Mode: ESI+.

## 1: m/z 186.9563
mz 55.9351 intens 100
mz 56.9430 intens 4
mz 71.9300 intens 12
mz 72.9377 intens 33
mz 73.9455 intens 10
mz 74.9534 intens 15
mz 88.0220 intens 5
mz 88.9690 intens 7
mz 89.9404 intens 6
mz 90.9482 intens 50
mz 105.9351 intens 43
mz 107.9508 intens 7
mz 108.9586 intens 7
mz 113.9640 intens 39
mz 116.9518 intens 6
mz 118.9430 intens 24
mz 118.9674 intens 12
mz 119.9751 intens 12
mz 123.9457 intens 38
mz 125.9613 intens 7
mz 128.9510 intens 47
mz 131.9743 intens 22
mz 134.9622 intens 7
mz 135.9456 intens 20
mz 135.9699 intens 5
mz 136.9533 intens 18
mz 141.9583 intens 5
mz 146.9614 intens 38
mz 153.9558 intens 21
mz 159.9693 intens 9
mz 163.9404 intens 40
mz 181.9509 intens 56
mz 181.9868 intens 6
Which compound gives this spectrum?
Reads as inorganic or metal-containing ion. RT 0.3 min.

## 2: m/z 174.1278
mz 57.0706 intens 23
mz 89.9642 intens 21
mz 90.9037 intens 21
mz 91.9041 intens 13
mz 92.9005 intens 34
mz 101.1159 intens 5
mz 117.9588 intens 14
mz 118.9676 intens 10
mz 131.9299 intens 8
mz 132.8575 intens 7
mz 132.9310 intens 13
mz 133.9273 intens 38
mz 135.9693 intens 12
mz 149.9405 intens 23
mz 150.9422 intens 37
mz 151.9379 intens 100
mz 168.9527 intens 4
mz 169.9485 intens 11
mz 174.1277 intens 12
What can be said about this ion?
Best ion formula, uncertain: C12H16N+. A better scan would help confirm this. Much of the strong signal is not assigned to this ion. RT 0.3 min.

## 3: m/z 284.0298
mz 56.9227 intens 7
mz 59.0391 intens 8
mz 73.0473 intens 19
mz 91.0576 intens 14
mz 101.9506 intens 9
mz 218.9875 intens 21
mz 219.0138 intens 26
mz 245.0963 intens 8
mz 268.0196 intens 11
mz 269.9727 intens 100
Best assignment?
Reads as inorganic or metal-containing ion. A better scan would help confirm this. RT 0.2 min.

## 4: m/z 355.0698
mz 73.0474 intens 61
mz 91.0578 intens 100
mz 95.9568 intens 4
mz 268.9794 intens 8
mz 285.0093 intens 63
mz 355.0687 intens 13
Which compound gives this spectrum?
Reads as siloxane background ion. RT 0.2 min.

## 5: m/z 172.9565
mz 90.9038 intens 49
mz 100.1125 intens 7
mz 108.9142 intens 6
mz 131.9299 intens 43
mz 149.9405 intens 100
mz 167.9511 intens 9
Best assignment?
Reads as inorganic or metal-containing ion. RT 0.3 min.

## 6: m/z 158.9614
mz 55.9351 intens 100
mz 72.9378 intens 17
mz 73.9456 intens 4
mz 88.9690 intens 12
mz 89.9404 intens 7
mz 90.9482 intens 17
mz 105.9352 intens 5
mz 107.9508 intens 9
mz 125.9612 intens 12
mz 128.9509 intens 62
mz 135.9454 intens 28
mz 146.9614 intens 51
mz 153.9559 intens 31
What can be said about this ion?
Reads as inorganic or metal-containing ion. RT 0.3 min.

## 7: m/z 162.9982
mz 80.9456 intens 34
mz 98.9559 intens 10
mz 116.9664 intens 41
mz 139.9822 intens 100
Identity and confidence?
Reads as inorganic or metal-containing ion. RT 0.4 min.

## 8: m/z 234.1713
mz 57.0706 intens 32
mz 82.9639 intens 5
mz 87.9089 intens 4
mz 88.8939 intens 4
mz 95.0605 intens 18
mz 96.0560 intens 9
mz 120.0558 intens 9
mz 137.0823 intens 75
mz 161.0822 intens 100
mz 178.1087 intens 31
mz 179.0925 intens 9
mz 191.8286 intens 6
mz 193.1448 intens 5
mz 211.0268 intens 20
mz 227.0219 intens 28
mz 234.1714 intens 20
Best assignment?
Ion C12H20N5+, likely [M+H]+ of C12H19N5; structure open. RT 0.3 min.
Peaks:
m/z 57.0706 C4H9+ loss of C8H11N5
m/z 95.0605 C5H7N2+ loss of C7H13N3
m/z 96.0560 C4H6N3+ loss of C8H14N2
m/z 120.0558 C6H6N3+ loss of C6H14N2
m/z 137.0823 C6H9N4+ loss of C6H11N
m/z 161.0822 C8H9N4+ loss of C4H11N
m/z 178.1087 C8H12N5+ loss of C4H8
m/z 193.1448 C10H17N4+ loss of C2H3N
m/z 234.1714 C12H20N5+ (precursor)

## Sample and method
Source given for the study: environmental samples
Instrument: Q Exactive
Material: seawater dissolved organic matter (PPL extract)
Setting: shipboard incubation experiment
Method: LC-MS/MS positive mode, Q Exactive
Project: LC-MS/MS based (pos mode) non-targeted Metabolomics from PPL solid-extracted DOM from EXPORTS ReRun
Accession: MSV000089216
